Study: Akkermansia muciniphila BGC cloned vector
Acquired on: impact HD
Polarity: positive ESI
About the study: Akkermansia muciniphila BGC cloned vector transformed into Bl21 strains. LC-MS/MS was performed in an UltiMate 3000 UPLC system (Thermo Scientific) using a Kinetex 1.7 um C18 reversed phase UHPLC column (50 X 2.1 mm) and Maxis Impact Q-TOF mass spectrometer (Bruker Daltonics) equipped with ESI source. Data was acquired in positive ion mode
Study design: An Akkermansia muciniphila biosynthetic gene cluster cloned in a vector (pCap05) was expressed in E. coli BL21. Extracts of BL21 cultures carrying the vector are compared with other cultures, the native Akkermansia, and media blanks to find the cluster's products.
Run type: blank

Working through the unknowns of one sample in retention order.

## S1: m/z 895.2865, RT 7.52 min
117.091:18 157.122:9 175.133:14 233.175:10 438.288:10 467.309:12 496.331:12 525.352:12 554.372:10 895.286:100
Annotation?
No confident formula. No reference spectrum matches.

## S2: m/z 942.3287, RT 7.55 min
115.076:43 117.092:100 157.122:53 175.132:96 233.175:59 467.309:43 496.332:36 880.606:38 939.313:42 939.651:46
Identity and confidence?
By mass alone: 117.092 C6H13O2+, 115.076 C6H11O2+. No confident formula. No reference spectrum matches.

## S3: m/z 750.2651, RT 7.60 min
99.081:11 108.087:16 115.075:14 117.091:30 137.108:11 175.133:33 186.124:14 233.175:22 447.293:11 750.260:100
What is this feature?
By mass alone: 137.108 C8H13N2+, 99.081 C6H11O+. No confident formula. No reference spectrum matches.

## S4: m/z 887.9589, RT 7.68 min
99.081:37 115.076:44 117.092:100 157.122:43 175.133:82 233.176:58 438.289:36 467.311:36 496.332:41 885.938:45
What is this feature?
By mass alone: 117.092 C6H13O2+, 99.081 C6H11O+. No confident formula. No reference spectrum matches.

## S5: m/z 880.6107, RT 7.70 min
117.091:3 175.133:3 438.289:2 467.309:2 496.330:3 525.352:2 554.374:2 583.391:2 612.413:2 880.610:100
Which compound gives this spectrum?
By mass alone: 117.091 C6H13O2+. No confident formula. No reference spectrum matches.

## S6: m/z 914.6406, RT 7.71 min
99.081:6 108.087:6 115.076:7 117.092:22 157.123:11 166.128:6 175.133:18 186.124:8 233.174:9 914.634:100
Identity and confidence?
By mass alone: 117.092 C6H13O2+, 99.081 C6H11O+. No confident formula. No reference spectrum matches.

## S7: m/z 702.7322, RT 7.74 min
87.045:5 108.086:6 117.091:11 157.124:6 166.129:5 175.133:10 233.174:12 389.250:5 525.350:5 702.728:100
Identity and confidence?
No confident formula. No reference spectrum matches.

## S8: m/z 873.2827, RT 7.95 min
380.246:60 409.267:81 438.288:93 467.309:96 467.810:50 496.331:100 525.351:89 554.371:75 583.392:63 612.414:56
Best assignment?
No confident formula. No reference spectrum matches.

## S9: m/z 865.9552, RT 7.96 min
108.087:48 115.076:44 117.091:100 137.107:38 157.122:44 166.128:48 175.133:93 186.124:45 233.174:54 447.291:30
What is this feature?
By mass alone: 115.076 C6H11O2+. No confident formula. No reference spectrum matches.

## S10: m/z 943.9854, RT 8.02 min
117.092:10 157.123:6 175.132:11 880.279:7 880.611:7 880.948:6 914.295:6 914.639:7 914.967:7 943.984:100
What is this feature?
By mass alone: 117.092 C6H13O2+. No confident formula. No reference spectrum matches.

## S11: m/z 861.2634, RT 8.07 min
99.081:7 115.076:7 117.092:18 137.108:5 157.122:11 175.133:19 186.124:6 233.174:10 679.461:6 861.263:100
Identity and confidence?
By mass alone: 137.108 C8H13N2+, 117.092 C6H13O2+, 115.076 C6H11O2+. No confident formula. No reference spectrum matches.

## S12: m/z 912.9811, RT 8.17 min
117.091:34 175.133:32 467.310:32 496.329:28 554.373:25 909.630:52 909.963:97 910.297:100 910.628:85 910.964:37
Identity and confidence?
No confident formula. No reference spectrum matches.

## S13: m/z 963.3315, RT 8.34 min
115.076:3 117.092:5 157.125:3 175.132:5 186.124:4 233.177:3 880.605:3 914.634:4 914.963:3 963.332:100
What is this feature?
By mass alone: 117.092 C6H13O2+, 115.076 C6H11O2+. No confident formula. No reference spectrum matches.

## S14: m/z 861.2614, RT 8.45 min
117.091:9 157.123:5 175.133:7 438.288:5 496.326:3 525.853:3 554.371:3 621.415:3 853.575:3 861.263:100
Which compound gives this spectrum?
By mass alone: 117.091 C6H13O2+. No confident formula. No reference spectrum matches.

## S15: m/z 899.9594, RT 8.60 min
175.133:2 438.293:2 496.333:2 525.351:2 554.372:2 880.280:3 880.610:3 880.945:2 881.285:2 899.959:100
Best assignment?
No confident formula. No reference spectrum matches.

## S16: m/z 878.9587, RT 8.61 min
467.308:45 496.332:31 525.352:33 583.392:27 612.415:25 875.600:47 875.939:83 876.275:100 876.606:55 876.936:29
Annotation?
No confident formula. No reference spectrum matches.

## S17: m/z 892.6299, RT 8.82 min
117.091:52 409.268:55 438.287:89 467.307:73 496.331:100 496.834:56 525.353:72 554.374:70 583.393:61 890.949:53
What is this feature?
By mass alone: 117.091 C6H13O2+. No confident formula. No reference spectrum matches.

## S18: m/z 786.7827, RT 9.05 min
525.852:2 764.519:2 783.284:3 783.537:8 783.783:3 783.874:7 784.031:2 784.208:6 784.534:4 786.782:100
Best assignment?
No confident formula. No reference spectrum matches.

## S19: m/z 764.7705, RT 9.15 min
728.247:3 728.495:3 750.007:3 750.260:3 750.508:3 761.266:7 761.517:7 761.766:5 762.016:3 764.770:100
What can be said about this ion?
No confident formula. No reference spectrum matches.

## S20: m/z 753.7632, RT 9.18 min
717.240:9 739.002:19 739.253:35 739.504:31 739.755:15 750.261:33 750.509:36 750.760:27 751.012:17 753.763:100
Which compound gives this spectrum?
No confident formula. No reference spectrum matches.
